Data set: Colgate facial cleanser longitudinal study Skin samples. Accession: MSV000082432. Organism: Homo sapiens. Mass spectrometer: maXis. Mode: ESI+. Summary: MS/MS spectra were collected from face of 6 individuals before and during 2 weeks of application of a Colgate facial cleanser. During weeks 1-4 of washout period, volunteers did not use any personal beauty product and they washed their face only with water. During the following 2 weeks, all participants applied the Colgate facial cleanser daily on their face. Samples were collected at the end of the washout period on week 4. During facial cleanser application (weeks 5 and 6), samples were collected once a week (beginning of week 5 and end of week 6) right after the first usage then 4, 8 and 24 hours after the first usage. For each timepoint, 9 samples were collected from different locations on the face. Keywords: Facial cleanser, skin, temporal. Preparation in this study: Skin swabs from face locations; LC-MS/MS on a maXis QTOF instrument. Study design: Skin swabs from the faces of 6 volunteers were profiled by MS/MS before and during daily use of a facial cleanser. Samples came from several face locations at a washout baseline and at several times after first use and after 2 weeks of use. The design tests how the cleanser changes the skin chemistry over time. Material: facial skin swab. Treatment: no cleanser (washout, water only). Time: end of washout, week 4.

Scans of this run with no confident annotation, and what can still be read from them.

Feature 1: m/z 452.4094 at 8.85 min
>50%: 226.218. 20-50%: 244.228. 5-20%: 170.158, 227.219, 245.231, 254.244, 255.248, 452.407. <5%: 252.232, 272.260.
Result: Tentative composition C28H54NO3+.
Peak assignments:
226.218 C14H28NO+
244.228 C14H30NO2+
252.232 C16H30NO+
272.260 C16H34NO2+
452.407 C28H54NO3+ precursor

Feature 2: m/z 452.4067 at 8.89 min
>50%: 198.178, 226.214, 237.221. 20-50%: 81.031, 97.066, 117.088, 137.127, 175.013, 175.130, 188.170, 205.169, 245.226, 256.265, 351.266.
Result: Tentative composition C28H54NO3+. This scan alone may not settle the call. Much of the strong signal is not assigned to this ion.

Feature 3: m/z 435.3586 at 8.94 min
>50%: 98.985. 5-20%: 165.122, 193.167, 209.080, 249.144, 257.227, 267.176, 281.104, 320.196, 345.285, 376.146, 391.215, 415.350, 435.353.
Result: Tentative composition C24H52O4P+.
Peak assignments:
98.985 H4O4P+
Possible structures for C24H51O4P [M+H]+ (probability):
Tris(2-ethylhexyl)phosphate, CCCCC(CC)COP(=O)(OCC(CC)CCCC)OCC(CC)CCCC 0.25
didodecyl hydrogen phosphate, CCCCCCCCCCCCOP(=O)(O)OCCCCCCCCCCCC 0.05
trioctyl phosphate, CCCCCCCCOP(=O)(OCCCCCCCC)OCCCCCCCC 0.03
other 0.67

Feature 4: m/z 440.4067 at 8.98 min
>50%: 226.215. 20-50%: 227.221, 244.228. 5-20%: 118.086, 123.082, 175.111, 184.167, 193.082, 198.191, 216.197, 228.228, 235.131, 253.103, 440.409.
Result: Tentative composition C27H54NO3+. This scan alone may not settle the call.
Peak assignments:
118.086 C5H12NO2+
175.111 C12H15O+
216.197 C12H26NO2+
226.215 C14H28NO+
244.228 C14H30NO2+
440.409 C27H54NO3+ precursor

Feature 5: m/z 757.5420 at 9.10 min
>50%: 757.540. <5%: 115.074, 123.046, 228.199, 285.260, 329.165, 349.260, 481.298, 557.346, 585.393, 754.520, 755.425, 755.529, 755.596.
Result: Tentative composition C40H78NaO11+. This ion alone may not settle the call.

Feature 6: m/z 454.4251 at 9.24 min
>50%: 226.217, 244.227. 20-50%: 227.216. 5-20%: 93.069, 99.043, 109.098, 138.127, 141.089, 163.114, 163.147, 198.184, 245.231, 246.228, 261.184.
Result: Tentative composition C28H56NO3+.
Peak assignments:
93.069 C7H9+
99.043 C5H7O2+
138.127 C9H16N+
163.147 C12H19+
198.184 C12H24NO+
226.217 C14H28NO+
244.227 C14H30NO2+
Possible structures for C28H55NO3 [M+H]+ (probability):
12-(hexadecanoylamino)dodecanoic acid, CCCCCCCCCCCCCCCC(=O)NCCCCCCCCCCCC(=O)O 0.14
other 0.86

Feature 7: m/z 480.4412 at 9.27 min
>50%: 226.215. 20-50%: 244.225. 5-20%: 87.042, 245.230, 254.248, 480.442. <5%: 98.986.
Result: Tentative composition C30H58NO3+. This scan alone may not settle the call.
Peak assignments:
226.215 C14H28NO+
254.248 C16H32NO+
480.442 C30H58NO3+ precursor

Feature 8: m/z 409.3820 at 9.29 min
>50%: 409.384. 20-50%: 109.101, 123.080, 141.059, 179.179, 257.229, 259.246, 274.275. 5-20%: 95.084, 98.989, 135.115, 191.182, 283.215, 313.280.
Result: The ion is C30H49+. This scan alone may not settle the call. Much of the strong signal is not assigned to this ion.

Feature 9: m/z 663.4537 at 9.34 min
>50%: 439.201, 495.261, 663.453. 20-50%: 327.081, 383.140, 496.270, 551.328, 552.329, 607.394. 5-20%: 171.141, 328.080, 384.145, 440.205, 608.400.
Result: Losses from the precursor: C4H8 to 607.394. Formula: undetermined. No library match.

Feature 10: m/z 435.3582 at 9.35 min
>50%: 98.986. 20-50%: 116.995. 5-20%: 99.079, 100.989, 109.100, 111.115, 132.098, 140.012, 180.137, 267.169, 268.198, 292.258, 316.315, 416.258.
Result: Tentative composition C24H52O4P+. This scan alone may not settle the call.

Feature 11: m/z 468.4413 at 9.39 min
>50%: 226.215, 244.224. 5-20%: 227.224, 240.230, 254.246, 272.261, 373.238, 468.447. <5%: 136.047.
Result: Tentative composition C29H58NO3+. This scan alone may not settle the call.
Peak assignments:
226.215 C14H28NO+
240.230 C15H30NO+
254.246 C16H32NO+

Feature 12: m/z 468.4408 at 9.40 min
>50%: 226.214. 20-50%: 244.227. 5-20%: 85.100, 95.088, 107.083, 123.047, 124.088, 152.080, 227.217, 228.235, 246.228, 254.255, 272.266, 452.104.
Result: Tentative composition C29H58NO3+. Much of the strong signal is not assigned to this ion.

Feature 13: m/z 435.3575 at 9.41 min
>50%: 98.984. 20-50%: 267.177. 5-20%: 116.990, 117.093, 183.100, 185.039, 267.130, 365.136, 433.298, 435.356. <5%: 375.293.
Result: Ion C24H52O4P+, likely [M+H]+ of C24H51O4P; structure open. This scan alone may not settle the call.
Peak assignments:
98.984 H4O4P+
435.356 C24H52O4P+ precursor
Possible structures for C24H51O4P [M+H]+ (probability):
Tris(2-ethylhexyl)phosphate, CCCCC(CC)COP(=O)(OCC(CC)CCCC)OCC(CC)CCCC 0.27
didodecyl hydrogen phosphate, CCCCCCCCCCCCOP(=O)(O)OCCCCCCCCCCCC 0.05
trioctyl phosphate, CCCCCCCCOP(=O)(OCCCCCCCC)OCCCCCCCC 0.03
other 0.65

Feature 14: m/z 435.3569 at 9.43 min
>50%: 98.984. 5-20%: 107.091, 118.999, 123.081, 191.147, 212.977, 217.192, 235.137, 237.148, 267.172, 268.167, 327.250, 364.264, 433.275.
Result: Ion C24H52O4P+, likely [M+H]+ of C24H51O4P; structure open. This scan alone may not settle the call.
Peak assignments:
98.984 H4O4P+
123.081 C8H11O+
267.172 C12H28O4P+
Possible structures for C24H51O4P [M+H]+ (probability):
Tris(2-ethylhexyl)phosphate, CCCCC(CC)COP(=O)(OCC(CC)CCCC)OCC(CC)CCCC 0.27
didodecyl hydrogen phosphate, CCCCCCCCCCCCOP(=O)(O)OCCCCCCCCCCCC 0.05
trioctyl phosphate, CCCCCCCCOP(=O)(OCCCCCCCC)OCCCCCCCC 0.03
other 0.65

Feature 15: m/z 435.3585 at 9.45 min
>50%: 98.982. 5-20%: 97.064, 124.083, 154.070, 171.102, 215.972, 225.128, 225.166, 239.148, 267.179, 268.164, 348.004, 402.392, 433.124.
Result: The ion is C24H52O4P+. Much of the strong signal is not assigned to this ion.

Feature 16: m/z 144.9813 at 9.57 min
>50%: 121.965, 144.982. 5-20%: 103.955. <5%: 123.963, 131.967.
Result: Reads as inorganic or metal-containing ion.

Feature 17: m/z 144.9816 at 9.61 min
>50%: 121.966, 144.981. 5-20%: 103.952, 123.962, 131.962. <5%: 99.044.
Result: Reads as inorganic or metal-containing ion.

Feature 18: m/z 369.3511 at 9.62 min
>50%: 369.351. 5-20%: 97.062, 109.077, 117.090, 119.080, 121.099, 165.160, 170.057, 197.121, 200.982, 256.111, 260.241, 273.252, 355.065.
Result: The ion is C27H45+. This scan alone may not settle the call. Much of the strong signal is not assigned to this ion.

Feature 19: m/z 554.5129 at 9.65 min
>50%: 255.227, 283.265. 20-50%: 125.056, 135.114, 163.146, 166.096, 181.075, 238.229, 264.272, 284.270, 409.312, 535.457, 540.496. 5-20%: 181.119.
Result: Tentative composition C34H68NO4+. Much of the strong signal is not assigned to this ion.

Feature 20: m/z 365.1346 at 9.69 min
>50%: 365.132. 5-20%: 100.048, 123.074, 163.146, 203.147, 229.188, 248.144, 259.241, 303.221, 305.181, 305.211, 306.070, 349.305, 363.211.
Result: Tentative composition C20H22NaO5+. This ion alone may not settle the call. Much of the strong signal is not assigned to this ion.

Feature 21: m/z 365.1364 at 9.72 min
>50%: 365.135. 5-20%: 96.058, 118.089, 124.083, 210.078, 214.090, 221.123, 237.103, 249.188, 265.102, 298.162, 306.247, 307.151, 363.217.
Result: Tentative composition C20H22NaO5+. This ion alone may not settle the call. Much of the strong signal is not assigned to this ion.

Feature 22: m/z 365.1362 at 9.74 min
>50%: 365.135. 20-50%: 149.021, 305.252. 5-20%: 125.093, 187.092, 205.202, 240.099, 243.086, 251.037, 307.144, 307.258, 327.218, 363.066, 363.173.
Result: Tentative composition C20H22NaO5+. This ion alone may not settle the call.

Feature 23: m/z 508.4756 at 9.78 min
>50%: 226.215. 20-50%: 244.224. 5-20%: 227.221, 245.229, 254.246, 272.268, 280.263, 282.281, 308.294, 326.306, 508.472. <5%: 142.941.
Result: Ion C32H62NO3+, likely [M+H]+ of C32H61NO3; structure open.
Peak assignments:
226.215 C14H28NO+
254.246 C16H32NO+
280.263 C18H34NO+
282.281 C18H36NO+
308.294 C20H38NO+
326.306 C20H40NO2+
508.472 C32H62NO3+ precursor
Possible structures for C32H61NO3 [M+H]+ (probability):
CCCCCCCCC=CCCCCCCCC(=O)OCCNC(=O)CCCCCCCCCCC (in silico) 0.11
other 0.89

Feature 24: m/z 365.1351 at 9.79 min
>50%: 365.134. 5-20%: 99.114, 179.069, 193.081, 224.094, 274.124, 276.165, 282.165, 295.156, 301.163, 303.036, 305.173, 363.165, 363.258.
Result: The ion is C20H22NaO5+. This ion alone may not settle the call.

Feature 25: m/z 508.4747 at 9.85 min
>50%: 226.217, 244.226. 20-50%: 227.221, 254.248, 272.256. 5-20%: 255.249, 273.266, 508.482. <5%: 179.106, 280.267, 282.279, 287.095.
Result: Likely the lipid Cer 32:2;O2 (C32H61NO3, [M+H]+).
Peak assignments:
179.106 C11H15O2+
226.217 C14H28NO+
244.226 C14H30NO2+
254.248 C16H32NO+
272.256 C16H34NO2+
282.279 C18H36NO+

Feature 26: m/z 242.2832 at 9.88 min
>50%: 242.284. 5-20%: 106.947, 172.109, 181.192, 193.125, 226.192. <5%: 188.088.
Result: Tentative composition C16H36N+.

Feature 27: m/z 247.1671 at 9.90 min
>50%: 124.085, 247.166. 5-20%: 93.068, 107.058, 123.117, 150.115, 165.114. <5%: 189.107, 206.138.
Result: Tentative composition C12H19N6+. This scan alone may not settle the call. Much of the strong signal is not assigned to this ion.

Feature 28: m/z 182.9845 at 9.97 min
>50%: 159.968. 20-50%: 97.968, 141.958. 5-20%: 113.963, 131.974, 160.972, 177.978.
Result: Reads as inorganic or metal-containing ion.

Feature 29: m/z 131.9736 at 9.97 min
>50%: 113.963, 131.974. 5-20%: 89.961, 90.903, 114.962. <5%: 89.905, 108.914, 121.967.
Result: Probably not a sample metabolite as such: iron adduct ion, FeC2H6NO2+. This scan alone may not settle the call.

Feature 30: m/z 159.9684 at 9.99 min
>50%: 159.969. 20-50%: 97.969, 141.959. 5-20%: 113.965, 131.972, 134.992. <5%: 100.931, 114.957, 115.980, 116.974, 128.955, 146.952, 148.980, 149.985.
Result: Reads as inorganic or metal-containing ion.

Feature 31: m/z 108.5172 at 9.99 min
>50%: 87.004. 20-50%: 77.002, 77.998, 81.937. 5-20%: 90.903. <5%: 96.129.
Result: Reads as inorganic or metal-containing ion. This scan alone may not settle the call.
